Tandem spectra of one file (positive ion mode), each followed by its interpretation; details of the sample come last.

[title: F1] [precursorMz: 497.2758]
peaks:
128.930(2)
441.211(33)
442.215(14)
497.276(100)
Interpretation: Ion formula probably C26H34N8NaO+. This scan alone may not settle the call. Confidence 0.78. RT 340 s.
Peak assignments: 497.276 = precursor; 441.211 = C22H26N8NaO+ (loss of C4H8)

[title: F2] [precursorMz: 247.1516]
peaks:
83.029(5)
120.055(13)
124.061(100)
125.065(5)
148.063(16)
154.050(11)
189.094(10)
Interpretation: No formula scored well. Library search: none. RT 347 s.

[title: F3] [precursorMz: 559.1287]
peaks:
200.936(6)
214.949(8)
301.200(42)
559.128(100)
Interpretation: Ion formula probably C26H25ClN6NaO3S+. This scan alone may not settle the call. RT 369 s.

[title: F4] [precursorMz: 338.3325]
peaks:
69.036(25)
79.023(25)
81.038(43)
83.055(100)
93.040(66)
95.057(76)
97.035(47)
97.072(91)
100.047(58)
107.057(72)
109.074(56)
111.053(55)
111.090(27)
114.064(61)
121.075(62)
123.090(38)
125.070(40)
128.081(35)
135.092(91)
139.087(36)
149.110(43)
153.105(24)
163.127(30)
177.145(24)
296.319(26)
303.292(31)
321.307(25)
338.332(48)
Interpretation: By mass alone: 135.092 C8H11N2+. No formula scored well. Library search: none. RT 404 s.

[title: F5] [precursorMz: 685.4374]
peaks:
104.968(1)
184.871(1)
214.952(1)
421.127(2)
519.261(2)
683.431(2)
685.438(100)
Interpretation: Ion formula C42H63NaO4P+; adduct and structure open. Another ion of the same compound would help confirm this. RT 408 s.

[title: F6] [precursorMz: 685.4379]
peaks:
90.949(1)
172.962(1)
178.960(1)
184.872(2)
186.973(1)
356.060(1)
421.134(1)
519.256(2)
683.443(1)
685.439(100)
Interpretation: Ion formula probably C42H63NaO4P+. Another ion of the same compound would help confirm this. RT 411 s.

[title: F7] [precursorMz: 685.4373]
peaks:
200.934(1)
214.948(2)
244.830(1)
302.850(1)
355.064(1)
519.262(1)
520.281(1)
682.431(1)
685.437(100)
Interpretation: Ion formula C42H63NaO4P+; adduct and structure open. Another ion of the same compound would help confirm this. RT 413 s.

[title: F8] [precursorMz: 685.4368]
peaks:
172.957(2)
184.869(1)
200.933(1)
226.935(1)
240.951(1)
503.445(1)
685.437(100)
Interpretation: Ion formula C42H63NaO4P+; adduct and structure open. Another ion of the same compound would help confirm this. RT 415 s.

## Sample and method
Species named by the depositors: Skin microbe isolates
Acquired on: impact HD
Setting: human skin isolate
Medium: TSB
Material: culture extract of skin isolate
Extract: SPE HLB, 100% MeOH elution
Data set: Human Skin Microbiome Isolates
Repository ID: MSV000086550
